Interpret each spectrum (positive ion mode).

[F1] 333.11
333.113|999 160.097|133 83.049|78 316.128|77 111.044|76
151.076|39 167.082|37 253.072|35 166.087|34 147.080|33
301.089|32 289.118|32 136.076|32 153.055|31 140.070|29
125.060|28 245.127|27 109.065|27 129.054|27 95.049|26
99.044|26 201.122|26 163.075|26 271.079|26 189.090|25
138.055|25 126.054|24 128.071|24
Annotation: No formula scored well. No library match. Elutes at 1.3 min.

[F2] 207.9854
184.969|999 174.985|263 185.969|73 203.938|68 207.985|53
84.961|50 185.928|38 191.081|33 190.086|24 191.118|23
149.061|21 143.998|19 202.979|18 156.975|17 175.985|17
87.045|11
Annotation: Likely inorganic or metal-containing ion. Elutes at 1.3 min.

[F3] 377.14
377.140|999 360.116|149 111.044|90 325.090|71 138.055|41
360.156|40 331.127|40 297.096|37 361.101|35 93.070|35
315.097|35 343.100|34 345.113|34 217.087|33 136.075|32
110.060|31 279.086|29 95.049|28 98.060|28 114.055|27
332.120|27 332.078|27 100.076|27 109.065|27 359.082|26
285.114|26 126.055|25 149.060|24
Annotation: Low-mass fragments fit 114.055 C5H8NO2+, 93.070 C7H9+. No formula scored well. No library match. Elutes at 1.2 min.

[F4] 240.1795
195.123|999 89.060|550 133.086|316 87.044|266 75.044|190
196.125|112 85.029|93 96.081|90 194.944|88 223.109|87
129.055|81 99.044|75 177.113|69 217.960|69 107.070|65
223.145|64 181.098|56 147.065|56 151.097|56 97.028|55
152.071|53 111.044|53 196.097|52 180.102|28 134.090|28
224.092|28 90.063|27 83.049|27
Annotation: Low-mass fragments fit 107.070 C4H11O3+, 96.081 C6H10N+. No formula scored well. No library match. Elutes at 1.3 min.

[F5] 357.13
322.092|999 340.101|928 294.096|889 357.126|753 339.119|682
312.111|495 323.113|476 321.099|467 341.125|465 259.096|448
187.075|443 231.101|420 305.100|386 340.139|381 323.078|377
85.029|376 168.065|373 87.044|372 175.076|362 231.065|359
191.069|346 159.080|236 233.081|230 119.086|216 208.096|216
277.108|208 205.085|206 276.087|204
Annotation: Low-mass fragments fit 119.086 C9H11+, 87.044 C4H7O2+, 85.029 C4H5O2+. No formula scored well. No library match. Elutes at 1.2 min.

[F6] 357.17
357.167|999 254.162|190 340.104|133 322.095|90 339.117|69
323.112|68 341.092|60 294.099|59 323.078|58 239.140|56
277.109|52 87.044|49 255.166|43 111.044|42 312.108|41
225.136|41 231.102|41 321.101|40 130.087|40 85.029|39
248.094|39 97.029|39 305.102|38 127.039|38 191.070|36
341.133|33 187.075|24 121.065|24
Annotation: Low-mass fragments fit 87.044 C4H7O2+, 85.029 C4H5O2+. No formula scored well. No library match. Elutes at 1.1 min.

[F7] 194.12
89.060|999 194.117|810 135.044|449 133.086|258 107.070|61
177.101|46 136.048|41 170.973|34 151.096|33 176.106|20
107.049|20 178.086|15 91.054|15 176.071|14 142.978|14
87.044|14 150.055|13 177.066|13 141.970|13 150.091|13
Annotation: Low-mass fragments fit 89.060 C4H9O2+. Possible markers: 89.060 (polyethylene glycol unit). No formula scored well. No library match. Elutes at 1.3 min.

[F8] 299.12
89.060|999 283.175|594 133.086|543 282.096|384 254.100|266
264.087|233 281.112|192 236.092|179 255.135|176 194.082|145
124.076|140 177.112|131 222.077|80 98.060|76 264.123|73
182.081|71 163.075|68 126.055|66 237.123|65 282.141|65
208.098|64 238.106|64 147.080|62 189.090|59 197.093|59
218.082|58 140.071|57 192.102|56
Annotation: Probably not a sample metabolite as such: calcium adduct ion, CaC10H27O5S+. Elutes at 1.2 min.

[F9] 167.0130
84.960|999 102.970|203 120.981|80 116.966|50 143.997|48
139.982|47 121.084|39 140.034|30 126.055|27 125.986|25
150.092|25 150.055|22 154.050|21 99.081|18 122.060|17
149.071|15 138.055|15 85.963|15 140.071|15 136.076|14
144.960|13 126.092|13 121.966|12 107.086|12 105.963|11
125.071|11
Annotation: Probably not a sample metabolite as such: calcium adduct ion, CaC5H7N2O2+. Elutes at 1.2 min.

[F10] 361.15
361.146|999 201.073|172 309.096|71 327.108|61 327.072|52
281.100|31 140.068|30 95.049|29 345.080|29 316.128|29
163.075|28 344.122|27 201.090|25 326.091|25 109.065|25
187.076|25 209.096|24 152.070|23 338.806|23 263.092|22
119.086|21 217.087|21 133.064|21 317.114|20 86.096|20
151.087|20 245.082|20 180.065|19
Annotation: Low-mass fragments fit 119.086 C9H11+, 86.096 C5H12N+. No formula scored well. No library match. Elutes at 1.3 min.

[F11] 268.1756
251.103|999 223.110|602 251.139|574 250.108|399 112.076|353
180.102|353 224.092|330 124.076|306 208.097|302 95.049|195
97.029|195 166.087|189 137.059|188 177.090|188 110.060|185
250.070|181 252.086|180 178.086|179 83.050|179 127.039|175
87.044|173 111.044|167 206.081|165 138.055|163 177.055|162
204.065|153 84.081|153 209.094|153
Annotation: Low-mass fragments fit 84.081 C5H10N+. Possible markers: 84.081 (lysine or pipecolate immonium). No formula scored well. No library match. Elutes at 1.2 min.

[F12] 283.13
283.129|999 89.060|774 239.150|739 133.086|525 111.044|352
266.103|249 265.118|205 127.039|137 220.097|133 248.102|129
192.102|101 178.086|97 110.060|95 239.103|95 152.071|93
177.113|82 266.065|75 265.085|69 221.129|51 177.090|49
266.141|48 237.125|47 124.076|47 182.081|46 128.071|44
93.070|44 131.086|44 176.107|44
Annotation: Low-mass fragments fit 131.086 C10H11+, 93.070 C7H9+, 89.060 C4H9O2+. Possible markers: 89.060 (polyethylene glycol unit). No formula scored well. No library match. Elutes at 1.1 min.

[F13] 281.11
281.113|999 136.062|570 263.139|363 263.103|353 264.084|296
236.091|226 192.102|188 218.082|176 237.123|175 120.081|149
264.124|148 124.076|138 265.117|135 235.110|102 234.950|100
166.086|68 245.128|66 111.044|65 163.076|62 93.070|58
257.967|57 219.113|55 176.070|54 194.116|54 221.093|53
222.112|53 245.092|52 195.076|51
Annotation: Low-mass fragments fit 120.081 C8H10N+. Possible markers: 120.081 (phenylalanine immonium). No formula scored well. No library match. Elutes at 1.4 min.

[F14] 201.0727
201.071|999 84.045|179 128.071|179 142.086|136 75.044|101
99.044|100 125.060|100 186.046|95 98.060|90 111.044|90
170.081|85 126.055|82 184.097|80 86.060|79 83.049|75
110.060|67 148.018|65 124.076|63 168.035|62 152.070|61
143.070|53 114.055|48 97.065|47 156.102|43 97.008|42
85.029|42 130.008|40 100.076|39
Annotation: Low-mass fragments fit 75.044 C3H7O2+. No formula scored well. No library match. Elutes at 1.1 min.

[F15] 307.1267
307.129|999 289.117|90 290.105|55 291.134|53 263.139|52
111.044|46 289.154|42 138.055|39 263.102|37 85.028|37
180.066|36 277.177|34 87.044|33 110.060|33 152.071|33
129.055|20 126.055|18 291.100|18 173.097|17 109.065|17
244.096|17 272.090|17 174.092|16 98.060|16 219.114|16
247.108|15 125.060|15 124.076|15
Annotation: Low-mass fragments fit 87.044 C4H7O2+, 85.028 C4H5O2+. No formula scored well. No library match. Elutes at 1.1 min.

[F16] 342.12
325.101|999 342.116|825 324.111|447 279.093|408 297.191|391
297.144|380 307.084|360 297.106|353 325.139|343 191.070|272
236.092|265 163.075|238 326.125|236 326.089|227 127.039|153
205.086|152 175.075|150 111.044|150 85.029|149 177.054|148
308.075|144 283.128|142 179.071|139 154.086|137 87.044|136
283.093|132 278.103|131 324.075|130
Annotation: Low-mass fragments fit 87.044 C4H7O2+, 85.029 C4H5O2+. No formula scored well. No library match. Elutes at 1.2 min.

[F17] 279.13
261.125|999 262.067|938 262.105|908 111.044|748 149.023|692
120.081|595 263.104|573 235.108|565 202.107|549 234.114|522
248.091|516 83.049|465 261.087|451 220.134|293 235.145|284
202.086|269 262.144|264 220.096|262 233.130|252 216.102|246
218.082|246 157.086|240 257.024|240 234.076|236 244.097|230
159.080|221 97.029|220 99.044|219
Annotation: Low-mass fragments fit 120.081 C8H10N+. Possible markers: 120.081 (phenylalanine immonium). No formula scored well. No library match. Elutes at 1.2 min.

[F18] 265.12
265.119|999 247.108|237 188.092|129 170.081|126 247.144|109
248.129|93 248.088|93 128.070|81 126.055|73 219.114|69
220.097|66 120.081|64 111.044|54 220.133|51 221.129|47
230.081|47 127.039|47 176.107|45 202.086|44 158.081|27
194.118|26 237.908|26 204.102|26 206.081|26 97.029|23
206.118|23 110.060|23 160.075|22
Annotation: Low-mass fragments fit 120.081 C8H10N+. Possible markers: 120.081 (phenylalanine immonium). No formula scored well. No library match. Elutes at 1.2 min.

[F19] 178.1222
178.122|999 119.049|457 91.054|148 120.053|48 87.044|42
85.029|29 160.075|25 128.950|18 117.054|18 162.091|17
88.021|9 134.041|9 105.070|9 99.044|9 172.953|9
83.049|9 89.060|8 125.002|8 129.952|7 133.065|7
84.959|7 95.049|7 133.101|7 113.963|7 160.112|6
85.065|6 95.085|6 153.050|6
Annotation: Low-mass fragments fit 91.054 C7H7+. Possible markers: 91.054 (benzyl or tropylium). No formula scored well. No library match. Elutes at 1.3 min.

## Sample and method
Source given for the study: environmental samples
MS platform: Q Exactive
Preparation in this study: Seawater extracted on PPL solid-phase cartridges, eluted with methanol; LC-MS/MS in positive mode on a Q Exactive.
Extract: PPL solid-phase extraction
Material: seawater dissolved organic matter
Method: positive mode
Data set: Marine DOM Hawaii K-Bay Survey
Repository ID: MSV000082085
